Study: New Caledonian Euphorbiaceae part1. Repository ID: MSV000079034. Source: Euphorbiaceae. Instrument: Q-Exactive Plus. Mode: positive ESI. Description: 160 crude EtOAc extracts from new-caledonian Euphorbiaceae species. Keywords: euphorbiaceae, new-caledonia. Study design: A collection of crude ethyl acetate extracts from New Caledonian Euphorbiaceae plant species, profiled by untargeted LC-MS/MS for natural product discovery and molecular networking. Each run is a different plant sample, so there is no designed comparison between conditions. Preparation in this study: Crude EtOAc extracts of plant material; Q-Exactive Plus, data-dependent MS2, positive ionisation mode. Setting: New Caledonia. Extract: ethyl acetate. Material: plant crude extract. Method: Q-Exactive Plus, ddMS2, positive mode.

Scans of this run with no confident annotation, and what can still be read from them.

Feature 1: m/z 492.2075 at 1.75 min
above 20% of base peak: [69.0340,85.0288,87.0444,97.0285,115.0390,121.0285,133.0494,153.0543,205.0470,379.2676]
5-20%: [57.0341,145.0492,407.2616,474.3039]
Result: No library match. No formula scored well. Fragments with one fitting formula: 115.0390 C5H7O3+, 87.0444 C4H7O2+, 85.0288 C4H5O2+, 57.0341 C3H5O+.

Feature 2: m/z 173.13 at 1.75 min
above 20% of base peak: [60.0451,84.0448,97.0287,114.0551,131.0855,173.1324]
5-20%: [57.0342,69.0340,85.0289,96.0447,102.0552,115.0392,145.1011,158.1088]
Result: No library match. No formula scored well. Fragments with one fitting formula: 114.0551 C5H8NO2+, 102.0552 C4H8NO2+, 85.0289 C4H5O2+, 84.0448 C4H6NO+, 69.0340 C4H5O+, 60.0451 C2H6NO+, 57.0342 C3H5O+.

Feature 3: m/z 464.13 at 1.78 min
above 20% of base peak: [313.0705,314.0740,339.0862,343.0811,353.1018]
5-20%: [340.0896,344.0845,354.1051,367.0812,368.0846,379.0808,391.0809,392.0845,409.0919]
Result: Ion formula probably C22H23O11+. The selected precursor is its M+1 isotope peak.

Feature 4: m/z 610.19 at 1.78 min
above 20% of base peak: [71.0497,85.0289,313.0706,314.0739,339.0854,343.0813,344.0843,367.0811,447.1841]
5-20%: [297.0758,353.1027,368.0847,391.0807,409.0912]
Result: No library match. No formula scored well. Fragments with one fitting formula: 85.0289 C4H5O2+, 71.0497 C4H7O+.

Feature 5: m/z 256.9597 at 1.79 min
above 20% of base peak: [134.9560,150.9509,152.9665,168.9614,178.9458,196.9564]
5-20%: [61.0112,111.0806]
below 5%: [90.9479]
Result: Reads as inorganic or metal-containing ion.

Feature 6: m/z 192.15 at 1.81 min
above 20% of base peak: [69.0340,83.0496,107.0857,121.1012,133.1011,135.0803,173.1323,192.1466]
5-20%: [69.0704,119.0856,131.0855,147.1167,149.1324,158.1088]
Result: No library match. No formula scored well. Fragments with one fitting formula: 149.1324 C11H17+, 131.0855 C10H11+, 119.0856 C9H11+, 107.0857 C8H11+, 69.0704 C5H9+.

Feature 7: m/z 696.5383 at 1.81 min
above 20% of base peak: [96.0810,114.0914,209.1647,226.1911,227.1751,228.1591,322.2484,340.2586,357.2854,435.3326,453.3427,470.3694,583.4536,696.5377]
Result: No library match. No formula scored well. Fragments with one fitting formula: 96.0810 C6H10N+.

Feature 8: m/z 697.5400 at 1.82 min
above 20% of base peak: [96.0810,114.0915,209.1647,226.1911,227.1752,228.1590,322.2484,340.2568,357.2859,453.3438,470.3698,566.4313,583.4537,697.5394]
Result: Ion C36H70N7O6+, likely [M+H]+ of C36H69N7O6; structure open. The selected precursor is its M+1 isotope peak.

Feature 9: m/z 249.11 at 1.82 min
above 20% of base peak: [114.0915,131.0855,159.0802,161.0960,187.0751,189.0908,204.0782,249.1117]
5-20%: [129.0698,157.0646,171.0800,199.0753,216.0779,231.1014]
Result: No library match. No formula scored well.

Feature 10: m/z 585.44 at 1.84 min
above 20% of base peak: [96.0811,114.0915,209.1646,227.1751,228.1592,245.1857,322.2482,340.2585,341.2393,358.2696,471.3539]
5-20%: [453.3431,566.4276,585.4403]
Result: [M+H]+ of C30H57N5O6, probably NCCCCCC(=O)NCCCCCC(=O)NCCCCCC(=O)NCCCCCC(=O)NCCCCCC(=O)O. The selected precursor is its M+1 isotope peak.

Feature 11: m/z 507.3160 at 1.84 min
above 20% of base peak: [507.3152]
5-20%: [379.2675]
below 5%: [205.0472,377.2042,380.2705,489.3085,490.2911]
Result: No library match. No formula scored well.

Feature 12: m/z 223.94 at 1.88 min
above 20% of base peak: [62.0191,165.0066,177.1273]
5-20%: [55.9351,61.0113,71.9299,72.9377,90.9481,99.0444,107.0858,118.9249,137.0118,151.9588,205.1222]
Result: Reads as inorganic or metal-containing ion. This scan alone may not settle the call.

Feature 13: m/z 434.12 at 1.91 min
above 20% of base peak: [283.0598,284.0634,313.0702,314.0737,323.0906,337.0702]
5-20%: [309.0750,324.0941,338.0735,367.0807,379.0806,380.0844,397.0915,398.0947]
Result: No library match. No formula scored well.

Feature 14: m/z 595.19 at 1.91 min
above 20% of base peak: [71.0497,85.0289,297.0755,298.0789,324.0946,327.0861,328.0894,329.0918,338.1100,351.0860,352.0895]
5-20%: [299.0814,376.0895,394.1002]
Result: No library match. No formula scored well. Fragments with one fitting formula: 85.0289 C4H5O2+, 71.0497 C4H7O+.

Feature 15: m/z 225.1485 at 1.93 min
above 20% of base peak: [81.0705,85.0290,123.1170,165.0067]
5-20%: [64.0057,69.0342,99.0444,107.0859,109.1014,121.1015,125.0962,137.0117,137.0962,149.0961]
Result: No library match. No formula scored well. Fragments with one fitting formula: 123.1170 C9H15+, 109.1014 C8H13+, 107.0859 C8H11+, 85.0290 C4H5O2+, 81.0705 C6H9+, 69.0342 C4H5O+.

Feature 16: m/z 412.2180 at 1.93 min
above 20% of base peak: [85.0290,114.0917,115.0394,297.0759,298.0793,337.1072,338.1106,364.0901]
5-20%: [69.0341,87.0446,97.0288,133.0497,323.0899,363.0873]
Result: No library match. No formula scored well. Fragments with one fitting formula: 115.0394 C5H7O3+, 87.0446 C4H7O2+, 85.0290 C4H5O2+, 69.0341 C4H5O+.

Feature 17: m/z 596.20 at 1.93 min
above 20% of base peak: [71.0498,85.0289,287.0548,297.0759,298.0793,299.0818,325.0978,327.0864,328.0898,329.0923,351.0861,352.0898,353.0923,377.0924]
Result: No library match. No formula scored well. Fragments with one fitting formula: 85.0289 C4H5O2+, 71.0498 C4H7O+.

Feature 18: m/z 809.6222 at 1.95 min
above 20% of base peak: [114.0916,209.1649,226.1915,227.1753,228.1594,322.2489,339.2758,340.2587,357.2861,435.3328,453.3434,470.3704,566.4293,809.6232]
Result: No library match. No formula scored well.

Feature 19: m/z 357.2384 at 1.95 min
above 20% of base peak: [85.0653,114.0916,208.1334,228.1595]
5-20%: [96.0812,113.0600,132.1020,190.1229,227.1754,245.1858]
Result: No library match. No formula scored well. Fragments with one fitting formula: 96.0812 C6H10N+.

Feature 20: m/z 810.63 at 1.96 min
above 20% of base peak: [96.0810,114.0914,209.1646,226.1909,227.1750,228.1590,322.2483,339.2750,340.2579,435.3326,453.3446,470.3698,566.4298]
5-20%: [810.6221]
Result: Ion formula probably C42H81N8O7+. The selected precursor is its M+1 isotope peak.

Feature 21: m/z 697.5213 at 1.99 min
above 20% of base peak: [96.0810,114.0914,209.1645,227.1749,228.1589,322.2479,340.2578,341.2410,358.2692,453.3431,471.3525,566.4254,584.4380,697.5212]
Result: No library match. No formula scored well. Fragments with one fitting formula: 96.0810 C6H10N+.

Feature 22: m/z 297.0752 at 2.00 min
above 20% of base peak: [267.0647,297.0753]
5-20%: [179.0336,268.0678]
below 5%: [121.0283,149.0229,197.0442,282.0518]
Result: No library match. No formula scored well.

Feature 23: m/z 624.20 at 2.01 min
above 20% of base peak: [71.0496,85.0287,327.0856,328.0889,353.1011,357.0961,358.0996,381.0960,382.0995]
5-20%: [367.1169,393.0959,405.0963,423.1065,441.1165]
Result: Ion C29H35O15+, likely [M+H]+ of C29H34O15; structure open. Likely class: Flavonoids. The selected precursor is its M+1 isotope peak.

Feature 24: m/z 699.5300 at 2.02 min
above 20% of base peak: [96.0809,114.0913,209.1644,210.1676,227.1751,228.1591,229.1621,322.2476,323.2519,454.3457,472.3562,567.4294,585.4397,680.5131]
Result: [M+H]+ of C36H68N6O7; best candidate, uncertain: NCCCCCC(=O)NCCCCCC(=O)NCCCCCC(=O)NCCCCCC(=O)NCCCCCC(=O)NCCCCCC(=O)O. The selected precursor is its M+2 isotope peak.

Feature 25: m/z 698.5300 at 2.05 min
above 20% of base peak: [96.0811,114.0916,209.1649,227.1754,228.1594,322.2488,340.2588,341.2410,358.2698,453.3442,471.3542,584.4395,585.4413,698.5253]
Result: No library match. No formula scored well. Fragments with one fitting formula: 96.0811 C6H10N+.

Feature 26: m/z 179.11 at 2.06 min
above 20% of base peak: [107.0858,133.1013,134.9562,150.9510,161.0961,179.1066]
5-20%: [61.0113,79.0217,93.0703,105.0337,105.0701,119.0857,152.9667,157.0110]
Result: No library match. No formula scored well.

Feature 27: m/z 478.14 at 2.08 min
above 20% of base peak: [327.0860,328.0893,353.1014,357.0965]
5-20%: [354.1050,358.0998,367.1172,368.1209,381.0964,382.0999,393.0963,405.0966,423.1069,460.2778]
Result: Tentatively COc1cc(-c2cc(=O)c3c(O)c(C4OC(CO)C(O)C(O)C4O)c(OC)cc3o2)ccc1O or a related isomer (C23H24O11, [M+H]+). The selected precursor is its M+1 isotope peak.

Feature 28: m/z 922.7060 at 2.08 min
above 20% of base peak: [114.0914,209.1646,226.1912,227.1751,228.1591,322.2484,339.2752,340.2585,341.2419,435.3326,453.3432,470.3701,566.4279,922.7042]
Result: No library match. No formula scored well.

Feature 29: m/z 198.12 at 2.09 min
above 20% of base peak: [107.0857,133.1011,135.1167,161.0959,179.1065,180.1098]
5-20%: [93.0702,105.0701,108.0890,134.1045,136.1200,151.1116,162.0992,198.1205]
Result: [M+H]+ of C11H16O3, probably Loliolide, CC1(C)CC(O)CC2(C)OC(=O)C=C12. Likely class: Benzofurans. The selected precursor is its M+1 isotope peak.
